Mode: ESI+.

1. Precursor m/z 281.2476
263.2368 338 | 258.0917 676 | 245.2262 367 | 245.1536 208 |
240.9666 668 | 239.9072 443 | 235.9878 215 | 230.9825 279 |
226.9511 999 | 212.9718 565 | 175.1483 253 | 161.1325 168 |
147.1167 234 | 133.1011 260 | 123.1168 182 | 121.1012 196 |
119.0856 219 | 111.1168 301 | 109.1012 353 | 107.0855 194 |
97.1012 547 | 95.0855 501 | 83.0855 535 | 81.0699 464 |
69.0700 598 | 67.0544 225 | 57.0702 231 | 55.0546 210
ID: The ion is C18H33O2+. Observed at 12.4 min.
Peaks:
55.0546 C4H7+
57.0702 C4H9+
67.0544 C5H7+
69.0700 C5H9+
81.0699 C6H9+
83.0855 C6H11+
95.0855 C7H11+
97.1012 C7H13+
107.0855 C8H11+
109.1012 C8H13+
111.1168 C8H15+
119.0856 C9H11+
123.1168 C9H15+
147.1167 C11H15+
245.2262 C18H29+
263.2368 C18H31O+

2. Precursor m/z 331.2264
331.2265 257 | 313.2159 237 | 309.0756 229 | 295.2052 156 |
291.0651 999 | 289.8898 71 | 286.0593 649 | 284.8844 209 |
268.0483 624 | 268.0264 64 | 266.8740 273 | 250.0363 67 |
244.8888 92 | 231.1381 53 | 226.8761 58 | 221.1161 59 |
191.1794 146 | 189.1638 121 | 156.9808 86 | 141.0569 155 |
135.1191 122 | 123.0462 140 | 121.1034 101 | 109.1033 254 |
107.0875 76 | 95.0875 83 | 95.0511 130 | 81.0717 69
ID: C21H31O3+; most likely C21H30O3 as [M+H]+. No structure assigned. Some main peaks are unassigned, so the spectrum may be mixed. Observed at 12.4 min.

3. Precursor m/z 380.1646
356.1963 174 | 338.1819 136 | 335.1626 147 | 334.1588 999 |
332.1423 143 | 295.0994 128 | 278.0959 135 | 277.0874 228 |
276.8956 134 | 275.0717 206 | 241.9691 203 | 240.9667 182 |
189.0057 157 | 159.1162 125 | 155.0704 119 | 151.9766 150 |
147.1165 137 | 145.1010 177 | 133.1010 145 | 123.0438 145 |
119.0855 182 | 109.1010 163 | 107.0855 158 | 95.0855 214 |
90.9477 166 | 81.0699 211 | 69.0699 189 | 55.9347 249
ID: Neutral losses: CH2O2 to 334.1588. Fragments with one fitting formula: 159.1162 C12H15+, 155.0704 C8H11O3+, 147.1165 C11H15+, 145.1010 C11H13+, 123.0438 C7H7O2+, 119.0855 C9H11+, 109.1010 C8H13+, 107.0855 C8H11+, 95.0855 C7H11+, 81.0699 C6H9+, 69.0699 C5H9+. Observed at 12.4 min.

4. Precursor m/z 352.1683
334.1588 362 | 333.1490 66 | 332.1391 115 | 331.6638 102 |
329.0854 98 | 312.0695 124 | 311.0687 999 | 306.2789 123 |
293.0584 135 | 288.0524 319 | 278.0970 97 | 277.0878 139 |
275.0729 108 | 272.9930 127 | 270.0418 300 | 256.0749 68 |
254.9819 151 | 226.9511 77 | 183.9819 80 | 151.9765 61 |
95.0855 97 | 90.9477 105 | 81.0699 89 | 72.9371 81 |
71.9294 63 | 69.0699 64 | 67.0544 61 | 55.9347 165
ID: Probably not a sample metabolite as such: iron adduct ion, FeC18H32O3+. Observed at 12.5 min.

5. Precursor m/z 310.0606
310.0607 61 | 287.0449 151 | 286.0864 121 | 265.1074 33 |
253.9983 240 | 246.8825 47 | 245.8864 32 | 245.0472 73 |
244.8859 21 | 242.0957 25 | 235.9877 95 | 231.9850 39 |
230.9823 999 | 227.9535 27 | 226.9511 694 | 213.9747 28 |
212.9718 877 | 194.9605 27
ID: Reads as inorganic or metal-containing ion. Observed at 12.5 min.

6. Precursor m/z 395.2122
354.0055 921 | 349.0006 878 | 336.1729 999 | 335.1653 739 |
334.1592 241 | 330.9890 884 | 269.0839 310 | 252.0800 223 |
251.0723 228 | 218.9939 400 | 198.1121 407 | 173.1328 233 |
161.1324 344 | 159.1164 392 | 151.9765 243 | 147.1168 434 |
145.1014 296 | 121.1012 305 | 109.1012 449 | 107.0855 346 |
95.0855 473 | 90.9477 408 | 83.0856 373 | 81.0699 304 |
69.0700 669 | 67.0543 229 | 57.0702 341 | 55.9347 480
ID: Fragments with one fitting formula: 173.1328 C13H17+, 161.1324 C12H17+, 159.1164 C12H15+, 147.1168 C11H15+, 145.1014 C11H13+, 109.1012 C8H13+, 107.0855 C8H11+, 95.0855 C7H11+, 83.0856 C6H11+, 81.0699 C6H9+, 69.0700 C5H9+, 67.0543 C5H7+, 57.0702 C4H9+. Observed at 12.5 min.

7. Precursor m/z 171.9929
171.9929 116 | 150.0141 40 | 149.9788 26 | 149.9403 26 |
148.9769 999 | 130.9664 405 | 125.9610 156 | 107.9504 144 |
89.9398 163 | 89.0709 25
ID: Reads as inorganic or metal-containing ion. Observed at 12.5 min.

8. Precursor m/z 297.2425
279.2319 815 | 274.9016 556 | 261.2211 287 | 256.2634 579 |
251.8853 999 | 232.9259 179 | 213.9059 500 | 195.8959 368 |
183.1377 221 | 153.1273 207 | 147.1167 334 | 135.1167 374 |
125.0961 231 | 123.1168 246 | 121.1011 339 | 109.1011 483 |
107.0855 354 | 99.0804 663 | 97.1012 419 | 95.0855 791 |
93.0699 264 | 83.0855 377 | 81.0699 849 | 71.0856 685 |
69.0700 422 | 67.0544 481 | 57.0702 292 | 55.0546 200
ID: The ion is C18H33O3+. Observed at 12.5 min.
Peaks:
55.0546 C4H7+
57.0702 C4H9+
67.0544 C5H7+
69.0700 C5H9+
71.0856 C5H11+
81.0699 C6H9+
83.0855 C6H11+
93.0699 C7H9+
95.0855 C7H11+
97.1012 C7H13+
99.0804 C6H11O+
107.0855 C8H11+
109.1011 C8H13+
123.1168 C9H15+
125.0961 C8H13O+
135.1167 C10H15+
147.1167 C11H15+
153.1273 C10H17O+
183.1377 C11H19O2+
261.2211 C18H29O+
279.2319 C18H31O2+

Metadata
Species: Alternaria
Mass spectrometer: Q Exactive
Sample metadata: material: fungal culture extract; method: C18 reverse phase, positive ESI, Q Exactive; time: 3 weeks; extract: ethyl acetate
Title: Chemical and Genetic Fungal Diversity
